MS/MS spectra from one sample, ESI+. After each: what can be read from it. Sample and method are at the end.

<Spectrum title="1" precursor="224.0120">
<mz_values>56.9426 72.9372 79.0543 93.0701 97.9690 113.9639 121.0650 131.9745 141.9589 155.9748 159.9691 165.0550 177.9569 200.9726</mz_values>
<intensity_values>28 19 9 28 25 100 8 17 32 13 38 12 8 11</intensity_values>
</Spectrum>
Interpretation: Likely inorganic or metal-containing ion. RT 9.0 min.

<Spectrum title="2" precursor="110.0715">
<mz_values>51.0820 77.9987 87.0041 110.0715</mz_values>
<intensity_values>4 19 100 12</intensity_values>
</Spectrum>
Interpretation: Ion formula probably C5H8N3+. Much of the strong signal is not assigned to this ion. RT 8.7 min.

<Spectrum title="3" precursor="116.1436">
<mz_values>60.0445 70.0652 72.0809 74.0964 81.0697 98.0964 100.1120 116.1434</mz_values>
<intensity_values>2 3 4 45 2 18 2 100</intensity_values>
<ann>"" "" "C4H10N+ (loss of C3H8)" "C4H12N+ (loss of C3H6)" "" "" "" "C7H18N+ precursor"</ann>
</Spectrum>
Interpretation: Likely formula C7H17N ([M+H]+, ion C7H18N+). Class: Organonitrogen compounds. RT 8.7 min.
Structure candidates for C7H17N [M+H]+, most likely first: CCCN(CC)CC: 0.06 | N,N-diethylpropan-2-amine, CCN(CC)C(C)C: 0.05 | not listed: 0.89

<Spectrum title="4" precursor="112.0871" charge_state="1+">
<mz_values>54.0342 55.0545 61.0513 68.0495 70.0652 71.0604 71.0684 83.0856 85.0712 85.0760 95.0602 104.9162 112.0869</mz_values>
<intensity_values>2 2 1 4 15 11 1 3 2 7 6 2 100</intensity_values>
<ann>"C3H4N+ (loss of C2H6N2)" "C4H7+ (loss of CH3N3)" "" "C4H6N+ (loss of CH4N2)" "C4H8N+ (loss of CH2N2)" "C3H7N2+ (loss of C2H3N)" "" "" "" "C4H9N2+ (loss of HCN)" "C5H7N2+ (loss of NH3)" "" "C5H10N3+ precursor"</ann>
</Spectrum>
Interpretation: The ion is C5H10N3+. This scan alone may not settle the call. RT 9.1 min.

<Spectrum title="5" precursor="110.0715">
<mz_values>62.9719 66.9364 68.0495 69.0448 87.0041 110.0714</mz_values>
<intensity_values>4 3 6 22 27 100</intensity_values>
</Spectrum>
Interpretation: The ion is C5H8N3+. RT 9.1 min.

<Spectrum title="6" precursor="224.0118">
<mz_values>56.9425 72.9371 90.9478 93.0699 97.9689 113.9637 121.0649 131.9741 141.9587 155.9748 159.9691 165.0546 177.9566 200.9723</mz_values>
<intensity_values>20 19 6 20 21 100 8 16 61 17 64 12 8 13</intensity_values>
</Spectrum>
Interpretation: Likely inorganic or metal-containing ion. RT 9.0 min.

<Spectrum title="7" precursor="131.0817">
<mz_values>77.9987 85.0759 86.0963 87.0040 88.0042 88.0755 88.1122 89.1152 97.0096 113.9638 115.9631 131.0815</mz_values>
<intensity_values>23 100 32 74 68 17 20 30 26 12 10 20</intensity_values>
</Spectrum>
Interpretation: The ion is C5H11N2O2+. This scan alone may not settle the call. RT 9.1 min.

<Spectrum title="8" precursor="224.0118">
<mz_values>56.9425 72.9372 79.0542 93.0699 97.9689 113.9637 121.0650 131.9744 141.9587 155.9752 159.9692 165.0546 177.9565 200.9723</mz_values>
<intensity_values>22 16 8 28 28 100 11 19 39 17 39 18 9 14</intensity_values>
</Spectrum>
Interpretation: Likely inorganic or metal-containing ion. RT 8.8 min.

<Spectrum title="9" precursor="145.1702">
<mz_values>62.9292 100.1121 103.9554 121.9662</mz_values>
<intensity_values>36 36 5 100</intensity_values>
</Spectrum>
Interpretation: Likely formula C8H20N2 ([M+H]+, ion C8H21N2+). Much of the strong signal is not assigned to this ion. RT 8.8 min.

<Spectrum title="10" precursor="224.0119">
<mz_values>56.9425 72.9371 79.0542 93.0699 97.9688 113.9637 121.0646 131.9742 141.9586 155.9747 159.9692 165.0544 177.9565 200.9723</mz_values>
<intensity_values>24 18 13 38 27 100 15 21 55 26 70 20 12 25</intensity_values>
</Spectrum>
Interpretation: Likely inorganic or metal-containing ion. RT 8.8 min.

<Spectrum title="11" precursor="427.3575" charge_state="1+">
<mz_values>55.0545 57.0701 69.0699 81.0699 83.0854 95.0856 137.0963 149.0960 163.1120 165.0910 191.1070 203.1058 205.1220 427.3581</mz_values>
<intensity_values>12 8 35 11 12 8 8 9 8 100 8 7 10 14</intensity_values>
<ann>"C4H7+" "C4H9+" "C5H9+" "C6H9+" "C6H11+" "C7H11+" "C9H13O+" "C10H13O+" "C11H15O+" "C10H13O2+" "C12H15O2+" "C13H15O2+" "C13H17O2+" "C29H47O2+ precursor"</ann>
</Spectrum>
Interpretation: Likely formula C29H46O2 ([M+H]+, ion C29H47O2+). Class: Prenol lipids. RT 8.8 min.
Structure candidates for C29H46O2 [M+H]+, most likely first: CC(C)=CCCC(C)=CCCC(C)CCCC1(C)CCc2c(C)c(O)c(C)c(C)c2O1: 0.49 | not listed: 0.51

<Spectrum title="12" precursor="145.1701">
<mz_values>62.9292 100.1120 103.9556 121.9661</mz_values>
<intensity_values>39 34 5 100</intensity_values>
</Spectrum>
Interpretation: Likely formula C8H20N2 ([M+H]+, ion C8H21N2+). Much of the strong signal is not assigned to this ion. RT 9.0 min.

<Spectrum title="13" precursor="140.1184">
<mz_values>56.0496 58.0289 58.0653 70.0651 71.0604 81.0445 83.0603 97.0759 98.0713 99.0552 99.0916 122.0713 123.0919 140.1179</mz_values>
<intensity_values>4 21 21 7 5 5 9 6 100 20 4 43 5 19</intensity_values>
<ann>"C3H6N+ (loss of C4H8N2)" "" "C3H8N+ (loss of C4H6N2)" "C4H8N+ (loss of C3H6N2)" "C3H7N2+ (loss of C4H7N)" "C4H5N2+ (loss of C3H9N)" "C4H7N2+ (loss of C3H7N)" "C5H9N2+ (loss of C2H5N)" "C4H8N3+ (loss of C3H6)" "" "" "" "C7H11N2+ (loss of NH3)" "C7H14N3+ precursor"</ann>
</Spectrum>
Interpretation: Likely formula C7H13N3 ([M+H]+, ion C7H14N3+). RT 9.0 min.

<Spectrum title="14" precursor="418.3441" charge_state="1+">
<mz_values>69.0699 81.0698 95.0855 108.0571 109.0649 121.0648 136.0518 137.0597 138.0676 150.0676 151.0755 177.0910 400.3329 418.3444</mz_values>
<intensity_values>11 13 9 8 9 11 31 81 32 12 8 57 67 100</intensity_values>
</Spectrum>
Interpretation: Ion formula probably C27H45O3+. What was isolated is the M+1 isotope of that ion. RT 9.0 min.

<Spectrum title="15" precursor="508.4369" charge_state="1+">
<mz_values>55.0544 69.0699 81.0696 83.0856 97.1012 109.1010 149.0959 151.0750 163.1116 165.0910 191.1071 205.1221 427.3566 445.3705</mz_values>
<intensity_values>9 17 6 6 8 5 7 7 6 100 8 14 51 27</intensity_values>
<ann>"C4H7+" "C5H9+" "C6H9+" "C6H11+" "C7H13+" "C8H13+" "C10H13O+" "C9H11O2+" "C11H15O+" "C10H13O2+" "C12H15O2+" "C13H17O2+" "C29H47O2+ (loss of C2H11NO2)" "C29H49O3+ (loss of C2H9NO)"</ann>
</Spectrum>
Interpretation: Likely formula C31H54O4 ([M+NH4]+, ion C31H58NO4+). RT 8.9 min.

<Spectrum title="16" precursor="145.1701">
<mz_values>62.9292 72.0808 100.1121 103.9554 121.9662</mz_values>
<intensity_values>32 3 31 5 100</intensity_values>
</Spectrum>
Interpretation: Likely formula C8H20N2 ([M+H]+, ion C8H21N2+). Much of the strong signal is not assigned to this ion. RT 9.1 min.

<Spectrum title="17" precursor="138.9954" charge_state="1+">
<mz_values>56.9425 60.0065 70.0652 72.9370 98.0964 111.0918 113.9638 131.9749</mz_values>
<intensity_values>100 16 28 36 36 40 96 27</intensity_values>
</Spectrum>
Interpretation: Likely inorganic or metal-containing ion. RT 8.8 min.

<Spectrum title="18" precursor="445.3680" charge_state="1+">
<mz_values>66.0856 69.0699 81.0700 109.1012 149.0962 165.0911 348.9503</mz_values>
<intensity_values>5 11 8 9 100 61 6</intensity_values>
<ann>"" "C5H9+" "C6H9+" "C8H13+" "C10H13O+" "C10H13O2+" ""</ann>
</Spectrum>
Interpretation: Likely formula C29H48O3 ([M+H]+, ion C29H49O3+). Class: Prenol lipids. RT 8.8 min.
Structure candidates for C29H48O3 [M+H]+, most likely first: Cc1c(C)c2c(c(C)c1O)CC(=O)C(C)(CCCC(C)CCCC(C)CCCC(C)C)O2: 0.06 | Cc1c(C)c2c(c(C)c1O)CCC(C)(CCCC(C)CCCC(C)CCCC(C)C=O)O2 (in silico): 0.03 | Cc1c(C)c2c(c(C)c1O)CCC(C)(C(=O)CCC(C)CCCC(C)CCCC(C)C)O2 (in silico): 0.03 | not listed: 0.88

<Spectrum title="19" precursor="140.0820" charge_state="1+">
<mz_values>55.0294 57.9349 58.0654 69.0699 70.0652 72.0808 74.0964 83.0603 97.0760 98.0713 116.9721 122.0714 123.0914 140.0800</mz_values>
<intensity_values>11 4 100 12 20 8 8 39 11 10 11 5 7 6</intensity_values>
<ann>"C2H3N2+ (loss of C4H7NO)" "" "C3H8N+ (loss of C3H2N2O)" "C5H9+ (loss of CHN3O)" "C4H8N+ (loss of C2H2N2O)" "C4H10N+ (loss of C2N2O)" "" "C4H7N2+ (loss of C2H3NO)" "C5H9N2+ (loss of HNCO)" "C4H8N3+ (loss of C2H2O)" "" "C6H8N3+ (loss of H2O)" "" ""</ann>
</Spectrum>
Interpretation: Likely formula C6H9N3O ([M+H]+, ion C6H10N3O+). RT 9.1 min.

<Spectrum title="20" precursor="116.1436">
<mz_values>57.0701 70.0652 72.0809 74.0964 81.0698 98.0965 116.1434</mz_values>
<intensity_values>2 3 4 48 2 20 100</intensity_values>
<ann>"" "" "C4H10N+ (loss of C3H8)" "C4H12N+ (loss of C3H6)" "" "" "C7H18N+ precursor"</ann>
</Spectrum>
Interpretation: Likely formula C7H17N ([M+H]+, ion C7H18N+). Class: Organonitrogen compounds. RT 8.9 min.
Structure candidates for C7H17N [M+H]+, most likely first: CCCN(CC)CC: 0.06 | N,N-diethylpropan-2-amine, CCN(CC)C(C)C: 0.05 | not listed: 0.89

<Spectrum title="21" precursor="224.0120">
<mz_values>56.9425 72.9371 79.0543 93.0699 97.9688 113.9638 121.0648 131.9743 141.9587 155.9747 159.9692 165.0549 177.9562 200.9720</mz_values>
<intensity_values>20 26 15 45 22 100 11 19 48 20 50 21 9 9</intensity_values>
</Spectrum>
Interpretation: Likely inorganic or metal-containing ion. RT 8.7 min.

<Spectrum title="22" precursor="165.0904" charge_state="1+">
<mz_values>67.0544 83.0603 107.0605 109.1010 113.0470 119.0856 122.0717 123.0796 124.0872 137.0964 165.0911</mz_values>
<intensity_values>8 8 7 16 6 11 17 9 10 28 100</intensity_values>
<ann>"C5H7+ (loss of C5H6O2)" "" "" "C8H13+ (loss of C2O2)" "" "C9H11+ (loss of CH2O2)" "" "C8H11O+ (loss of C2H2O)" "" "C9H13O+ (loss of CO)" "C10H13O2+ precursor"</ann>
</Spectrum>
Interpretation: Likely formula C10H12O2 ([M+H]+, ion C10H13O2+). RT 8.7 min.
Structure candidates for C10H12O2 [M+H]+, most likely first: Duroquinone, CC1=C(C)C(=O)C(C)=C(C)C1=O: 0.42 | not listed: 0.58

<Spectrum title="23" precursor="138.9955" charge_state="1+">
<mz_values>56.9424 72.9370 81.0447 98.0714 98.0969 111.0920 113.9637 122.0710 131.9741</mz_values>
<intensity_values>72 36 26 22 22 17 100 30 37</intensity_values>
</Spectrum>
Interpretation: Likely inorganic or metal-containing ion. RT 9.0 min.

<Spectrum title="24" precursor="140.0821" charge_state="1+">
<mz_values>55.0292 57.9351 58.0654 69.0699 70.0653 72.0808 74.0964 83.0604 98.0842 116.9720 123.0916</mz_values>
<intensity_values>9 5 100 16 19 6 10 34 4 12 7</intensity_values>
<ann>"C2H3N2+ (loss of C4H7NO)" "" "C3H8N+ (loss of C3H2N2O)" "C5H9+ (loss of CHN3O)" "C4H8N+ (loss of C2H2N2O)" "C4H10N+ (loss of C2N2O)" "" "C4H7N2+ (loss of C2H3NO)" "" "" ""</ann>
</Spectrum>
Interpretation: Likely formula C6H9N3O ([M+H]+, ion C6H10N3O+). RT 8.8 min.

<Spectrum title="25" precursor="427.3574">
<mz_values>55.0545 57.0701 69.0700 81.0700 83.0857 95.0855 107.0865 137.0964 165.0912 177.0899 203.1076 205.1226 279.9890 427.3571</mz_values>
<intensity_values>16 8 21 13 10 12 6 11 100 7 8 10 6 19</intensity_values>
<ann>"C4H7+" "C4H9+" "C5H9+" "C6H9+" "C6H11+" "C7H11+" "C8H11+" "C9H13O+" "C10H13O2+" "C11H13O2+" "C13H15O2+" "C13H17O2+" "" "C29H47O2+ precursor"</ann>
</Spectrum>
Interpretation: Likely formula C29H46O2 ([M+H]+, ion C29H47O2+). Class: Prenol lipids. RT 9.0 min.
Structure candidates for C29H46O2 [M+H]+, most likely first: CC(C)=CCCC(C)=CCCC(C)CCCC1(C)CCc2c(C)c(O)c(C)c(C)c2O1: 0.49 | not listed: 0.51

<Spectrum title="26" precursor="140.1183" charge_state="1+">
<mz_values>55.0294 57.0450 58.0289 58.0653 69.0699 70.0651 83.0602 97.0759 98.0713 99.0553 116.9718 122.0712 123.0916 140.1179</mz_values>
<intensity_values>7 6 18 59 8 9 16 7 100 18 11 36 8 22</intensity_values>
<ann>"C2H3N2+ (loss of C5H11N)" "C2H5N2+ (loss of C5H9N)" "" "C3H8N+ (loss of C4H6N2)" "C5H9+ (loss of C2H5N3)" "C4H8N+ (loss of C3H6N2)" "C4H7N2+ (loss of C3H7N)" "C5H9N2+ (loss of C2H5N)" "C4H8N3+ (loss of C3H6)" "" "" "" "C7H11N2+ (loss of NH3)" "C7H14N3+ precursor"</ann>
</Spectrum>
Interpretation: Likely formula C7H13N3 ([M+H]+, ion C7H14N3+). RT 9.1 min.

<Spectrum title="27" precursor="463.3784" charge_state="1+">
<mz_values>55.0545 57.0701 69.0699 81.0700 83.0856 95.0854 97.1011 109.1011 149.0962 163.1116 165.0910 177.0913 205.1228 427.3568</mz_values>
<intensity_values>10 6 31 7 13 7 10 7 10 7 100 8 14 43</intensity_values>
<ann>"C4H7+" "C4H9+" "C5H9+" "C6H9+" "C6H11+" "C7H11+" "C7H13+" "C8H13+" "C10H13O+" "C11H15O+" "C10H13O2+" "C11H13O2+" "C13H17O2+" "C29H47O2+ (loss of 2 H2O)"</ann>
</Spectrum>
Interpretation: [M+H]+ of C29H50O4; a weak lead is Cc1c(C)c2c(c(C)c1O)CCC(C)(CCCC(C)CCCC(C)(O)CCCC(C)(C)O)O2 or something close to it. RT 8.9 min.
Structure candidates for C29H50O4 [M+H]+, most likely first: Cc1c(C)c2c(c(C)c1O)CCC(C)(CCCC(C)CCCC(C)(O)CCCC(C)(C)O)O2: 0.15 | Cc1c(C)c2c(c(C)c1O)CCC(C)(CCCC(C)CC(O)CC(C)CCCC(C)(C)O)O2: 0.05 | not listed: 0.80

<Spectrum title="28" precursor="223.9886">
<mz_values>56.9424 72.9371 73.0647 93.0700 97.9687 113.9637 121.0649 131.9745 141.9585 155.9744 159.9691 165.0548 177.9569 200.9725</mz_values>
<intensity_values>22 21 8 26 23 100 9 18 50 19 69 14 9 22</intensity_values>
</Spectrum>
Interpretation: Likely inorganic or metal-containing ion. RT 9.0 min.

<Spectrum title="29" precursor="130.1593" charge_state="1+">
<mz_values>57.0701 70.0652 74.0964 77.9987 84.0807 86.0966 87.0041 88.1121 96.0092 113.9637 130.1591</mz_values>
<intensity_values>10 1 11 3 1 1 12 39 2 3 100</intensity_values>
<ann>"C4H9+ (loss of C4H11N)" "" "C4H12N+ (loss of C4H8)" "" "" "" "" "C5H14N+ (loss of C3H6)" "" "" "C8H20N+ precursor"</ann>
</Spectrum>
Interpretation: The ion is C8H20N+. Class: Organonitrogen compounds. This scan alone may not settle the call. RT 8.7 min.

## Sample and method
Source: Mus musculus
MS platform: Q Exactive
Study: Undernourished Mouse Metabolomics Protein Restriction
Keywords: mouse fecal metabolome, undernourished mice
